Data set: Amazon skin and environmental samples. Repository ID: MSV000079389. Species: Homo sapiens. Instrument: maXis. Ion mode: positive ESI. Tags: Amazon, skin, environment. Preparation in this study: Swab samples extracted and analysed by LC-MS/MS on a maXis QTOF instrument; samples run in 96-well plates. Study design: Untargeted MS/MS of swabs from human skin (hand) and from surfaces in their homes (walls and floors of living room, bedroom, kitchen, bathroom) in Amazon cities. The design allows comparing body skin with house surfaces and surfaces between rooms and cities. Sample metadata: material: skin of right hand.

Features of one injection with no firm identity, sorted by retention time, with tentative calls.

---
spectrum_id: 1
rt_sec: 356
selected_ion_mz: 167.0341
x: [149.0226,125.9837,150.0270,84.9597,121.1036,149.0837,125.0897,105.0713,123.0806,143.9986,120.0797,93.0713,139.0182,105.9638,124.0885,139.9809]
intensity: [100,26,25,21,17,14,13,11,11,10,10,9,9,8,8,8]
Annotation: Best ion formula, uncertain: C8H7O4+. Possibly formed in the source.

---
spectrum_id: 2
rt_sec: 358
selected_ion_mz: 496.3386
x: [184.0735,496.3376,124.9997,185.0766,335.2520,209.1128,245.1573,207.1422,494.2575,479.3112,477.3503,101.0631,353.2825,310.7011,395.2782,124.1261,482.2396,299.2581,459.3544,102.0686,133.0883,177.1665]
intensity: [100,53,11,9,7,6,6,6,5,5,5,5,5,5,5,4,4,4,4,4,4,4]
ann: ["C5H15NO4P+","C24H51NO7P+ precursor","C2H6O4P+",null,null,null,null,null,null,"C24H48O7P+",null,null,"C18H42O4P+",null,null,null,null,"C18H35O3+",null,null,null,null]
Annotation: Best ion formula, uncertain: C24H51NO7P+.

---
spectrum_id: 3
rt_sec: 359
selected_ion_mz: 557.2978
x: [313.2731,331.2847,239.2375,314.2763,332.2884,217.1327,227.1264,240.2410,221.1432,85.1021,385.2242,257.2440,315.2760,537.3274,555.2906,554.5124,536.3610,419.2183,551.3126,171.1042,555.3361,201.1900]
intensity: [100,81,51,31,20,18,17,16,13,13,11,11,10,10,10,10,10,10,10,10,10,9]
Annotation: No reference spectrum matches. Formula: undetermined. Fragments with one fitting formula: 85.1021 C6H13+.

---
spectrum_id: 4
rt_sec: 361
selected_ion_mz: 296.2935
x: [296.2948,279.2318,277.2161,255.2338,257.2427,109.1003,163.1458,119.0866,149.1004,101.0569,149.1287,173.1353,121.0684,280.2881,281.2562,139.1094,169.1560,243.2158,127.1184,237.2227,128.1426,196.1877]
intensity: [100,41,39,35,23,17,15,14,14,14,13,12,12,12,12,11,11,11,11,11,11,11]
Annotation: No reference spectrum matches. Formula: undetermined. Fragments with one fitting formula: 128.1426 C8H18N+.

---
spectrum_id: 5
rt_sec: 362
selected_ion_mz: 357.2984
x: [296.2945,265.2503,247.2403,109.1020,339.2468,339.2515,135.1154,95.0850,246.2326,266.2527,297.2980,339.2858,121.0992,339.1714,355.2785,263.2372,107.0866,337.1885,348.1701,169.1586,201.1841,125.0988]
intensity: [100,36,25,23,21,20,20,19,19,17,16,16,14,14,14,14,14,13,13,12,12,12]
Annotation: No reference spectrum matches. Formula: undetermined. Losses from the precursor: H2O to 339.2858. Fragments with one fitting formula: 109.1020 C8H13+, 107.0866 C8H11+, 95.0850 C7H11+.

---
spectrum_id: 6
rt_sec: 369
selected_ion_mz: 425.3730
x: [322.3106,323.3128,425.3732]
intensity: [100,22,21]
ann: ["C21H40NO+",null,"C25H49N2O3+ precursor"]
Annotation: [M+H]+ of C25H48N2O3; a weak lead is CCCCCCCCC=CCCCCCCCC(=O)NCCC[N+](C)(C)CC(=O)[O-] or something close to it.
Candidates for C25H48N2O3 [M+H]+, with the chance of each: 0.69 CCCCCCCCC=CCCCCCCCC(=O)NCCC[N+](C)(C)CC(=O)[O-] | 0.31 not listed

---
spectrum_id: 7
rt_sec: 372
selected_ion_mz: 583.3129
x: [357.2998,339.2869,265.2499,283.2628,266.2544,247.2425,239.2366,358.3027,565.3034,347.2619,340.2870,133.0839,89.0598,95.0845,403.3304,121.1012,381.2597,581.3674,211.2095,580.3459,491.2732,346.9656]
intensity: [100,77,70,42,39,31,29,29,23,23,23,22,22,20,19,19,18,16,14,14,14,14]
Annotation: Best ion formula, uncertain: C27H51O11S+. A better scan would help confirm this.

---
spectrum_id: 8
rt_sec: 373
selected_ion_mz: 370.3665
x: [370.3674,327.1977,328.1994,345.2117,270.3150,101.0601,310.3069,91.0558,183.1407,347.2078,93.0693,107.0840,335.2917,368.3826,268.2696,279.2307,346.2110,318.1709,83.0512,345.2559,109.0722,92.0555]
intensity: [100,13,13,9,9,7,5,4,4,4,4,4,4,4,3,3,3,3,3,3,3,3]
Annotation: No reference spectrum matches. Formula: undetermined. Fragments with one fitting formula: 101.0601 C5H9O2+, 93.0693 C7H9+.

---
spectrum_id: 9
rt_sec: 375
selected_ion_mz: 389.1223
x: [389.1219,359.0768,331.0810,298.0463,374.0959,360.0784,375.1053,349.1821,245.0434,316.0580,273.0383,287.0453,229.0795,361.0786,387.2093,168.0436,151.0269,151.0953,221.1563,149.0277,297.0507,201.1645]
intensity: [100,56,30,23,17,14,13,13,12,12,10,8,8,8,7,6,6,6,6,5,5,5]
ann: ["C20H21O8+ precursor","C18H15O8+","C17H15O7+","C16H10O6+•",null,null,"C19H19O8+",null,"C13H9O5+","C16H12O7+•","C14H9O6+",null,null,null,null,null,null,null,null,null,null,null]
Annotation: Likely formula C20H20O8 ([M+H]+, ion C20H21O8+). Class: Flavonoids.

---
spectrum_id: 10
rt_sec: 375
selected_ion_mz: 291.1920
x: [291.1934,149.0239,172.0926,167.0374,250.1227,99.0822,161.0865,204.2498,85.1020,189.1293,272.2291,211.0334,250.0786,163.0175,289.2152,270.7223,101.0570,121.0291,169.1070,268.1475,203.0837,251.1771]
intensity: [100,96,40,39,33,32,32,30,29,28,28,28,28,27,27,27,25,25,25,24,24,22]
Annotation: Best ion formula, uncertain: C16H28NaO3+. This ion alone may not settle the call. Some main peaks are unassigned, so the spectrum may be mixed.

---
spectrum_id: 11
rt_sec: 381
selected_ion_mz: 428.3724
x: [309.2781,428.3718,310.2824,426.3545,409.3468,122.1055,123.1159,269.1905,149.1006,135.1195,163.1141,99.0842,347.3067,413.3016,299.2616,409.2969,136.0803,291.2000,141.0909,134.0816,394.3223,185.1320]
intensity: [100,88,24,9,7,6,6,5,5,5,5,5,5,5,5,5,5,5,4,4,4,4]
ann: ["C20H37O2+","C25H50NO4+ precursor",null,null,null,null,"C9H15+",null,null,null,null,null,null,null,null,null,null,null,"C8H13O2+","C5H12NO3+",null,"C14H17+"]
Annotation: Best ion formula, uncertain: C25H50NO4+.

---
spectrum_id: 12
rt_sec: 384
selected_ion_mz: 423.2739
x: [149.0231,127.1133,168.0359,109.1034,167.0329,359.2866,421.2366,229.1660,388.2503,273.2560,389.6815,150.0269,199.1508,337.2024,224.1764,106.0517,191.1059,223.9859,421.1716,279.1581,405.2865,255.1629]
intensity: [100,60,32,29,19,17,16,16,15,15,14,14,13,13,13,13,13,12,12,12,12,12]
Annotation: Best ion formula, uncertain: C24H39O6+. Some main peaks are unassigned, so the spectrum may be mixed.

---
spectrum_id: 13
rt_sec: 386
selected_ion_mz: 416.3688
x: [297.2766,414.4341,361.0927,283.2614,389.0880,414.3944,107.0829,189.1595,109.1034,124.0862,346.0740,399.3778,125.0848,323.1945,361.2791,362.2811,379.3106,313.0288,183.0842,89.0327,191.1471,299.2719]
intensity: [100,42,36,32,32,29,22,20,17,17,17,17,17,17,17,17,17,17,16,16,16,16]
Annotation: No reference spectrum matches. Formula: undetermined. Fragments with one fitting formula: 124.0862 C6H10N3+.

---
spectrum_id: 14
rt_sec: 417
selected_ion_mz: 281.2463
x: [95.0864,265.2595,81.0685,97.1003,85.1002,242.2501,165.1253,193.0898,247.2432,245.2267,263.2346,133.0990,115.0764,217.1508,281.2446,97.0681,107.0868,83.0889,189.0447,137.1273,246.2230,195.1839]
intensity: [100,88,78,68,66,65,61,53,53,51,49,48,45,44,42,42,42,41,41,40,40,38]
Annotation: Best ion formula, uncertain: C18H33O2+. Some main peaks are unassigned, so the spectrum may be mixed.

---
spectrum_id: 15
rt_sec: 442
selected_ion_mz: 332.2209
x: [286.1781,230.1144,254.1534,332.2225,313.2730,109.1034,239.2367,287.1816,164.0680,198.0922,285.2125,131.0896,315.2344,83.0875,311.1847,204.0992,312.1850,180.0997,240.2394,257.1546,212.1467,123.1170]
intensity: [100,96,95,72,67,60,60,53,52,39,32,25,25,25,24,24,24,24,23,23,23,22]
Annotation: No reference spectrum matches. Formula: undetermined. Losses from the precursor: C2H6O to 286.1781. Fragments with one fitting formula: 123.1170 C9H15+.

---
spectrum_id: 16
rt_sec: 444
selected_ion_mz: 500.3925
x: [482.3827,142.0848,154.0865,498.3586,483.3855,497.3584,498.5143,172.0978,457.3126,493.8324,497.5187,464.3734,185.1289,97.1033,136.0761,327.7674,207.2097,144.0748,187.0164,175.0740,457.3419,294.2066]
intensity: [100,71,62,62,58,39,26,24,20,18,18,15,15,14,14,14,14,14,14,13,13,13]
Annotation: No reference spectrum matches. Formula: undetermined. Losses from the precursor: H2O to 482.3827. Fragments with one fitting formula: 136.0761 C8H10NO+.

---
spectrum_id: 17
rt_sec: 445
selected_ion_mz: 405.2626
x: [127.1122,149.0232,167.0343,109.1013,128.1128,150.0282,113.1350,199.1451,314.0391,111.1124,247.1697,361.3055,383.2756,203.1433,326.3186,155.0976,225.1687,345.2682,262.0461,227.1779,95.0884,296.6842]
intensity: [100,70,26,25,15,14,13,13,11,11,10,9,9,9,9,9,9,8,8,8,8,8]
ann: ["C8H15O+","C8H5O3+","C8H7O4+","C8H13+",null,null,null,null,null,null,"C16H23O2+",null,null,"C14H19O+",null,null,null,null,null,null,null,null]
Annotation: Best ion formula, uncertain: C24H37O5+.

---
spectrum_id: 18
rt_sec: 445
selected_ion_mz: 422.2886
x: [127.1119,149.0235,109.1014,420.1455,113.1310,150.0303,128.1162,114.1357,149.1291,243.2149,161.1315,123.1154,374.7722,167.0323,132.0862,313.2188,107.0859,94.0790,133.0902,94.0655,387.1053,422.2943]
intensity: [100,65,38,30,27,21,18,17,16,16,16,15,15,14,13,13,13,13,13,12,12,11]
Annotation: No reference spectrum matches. Formula: undetermined. Fragments with one fitting formula: 109.1014 C8H13+, 107.0859 C8H11+, 94.0655 C6H8N+.

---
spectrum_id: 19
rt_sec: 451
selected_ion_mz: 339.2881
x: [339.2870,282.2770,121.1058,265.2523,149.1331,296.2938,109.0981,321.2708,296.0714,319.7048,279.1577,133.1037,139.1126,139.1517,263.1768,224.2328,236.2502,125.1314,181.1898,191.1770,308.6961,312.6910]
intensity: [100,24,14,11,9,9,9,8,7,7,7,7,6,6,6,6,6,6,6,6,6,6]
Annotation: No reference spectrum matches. Formula: undetermined. Fragments with one fitting formula: 149.1331 C11H17+, 139.1126 C9H15O+.

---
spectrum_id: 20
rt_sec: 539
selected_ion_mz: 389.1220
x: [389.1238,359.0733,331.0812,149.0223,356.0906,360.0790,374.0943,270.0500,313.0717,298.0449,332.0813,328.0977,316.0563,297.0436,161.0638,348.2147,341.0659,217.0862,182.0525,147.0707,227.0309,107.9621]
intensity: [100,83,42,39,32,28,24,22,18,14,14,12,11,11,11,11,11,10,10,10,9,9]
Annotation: Likely formula C20H20O8 ([M+H]+, ion C20H21O8+).

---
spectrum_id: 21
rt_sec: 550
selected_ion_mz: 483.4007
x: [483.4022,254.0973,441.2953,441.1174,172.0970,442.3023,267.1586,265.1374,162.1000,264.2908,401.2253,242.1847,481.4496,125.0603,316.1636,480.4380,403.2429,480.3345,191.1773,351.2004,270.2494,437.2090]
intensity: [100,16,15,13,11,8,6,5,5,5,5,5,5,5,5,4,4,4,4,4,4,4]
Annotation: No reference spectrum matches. Formula: undetermined. Fragments with one fitting formula: 125.0603 C7H9O2+.

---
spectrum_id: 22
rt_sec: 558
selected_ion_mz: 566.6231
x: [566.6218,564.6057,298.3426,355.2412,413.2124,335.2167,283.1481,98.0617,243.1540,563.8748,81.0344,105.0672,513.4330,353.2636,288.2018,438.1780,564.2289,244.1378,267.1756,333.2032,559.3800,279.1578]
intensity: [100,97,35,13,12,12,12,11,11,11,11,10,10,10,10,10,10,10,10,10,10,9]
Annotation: Best ion formula, uncertain: C38H80NO+.
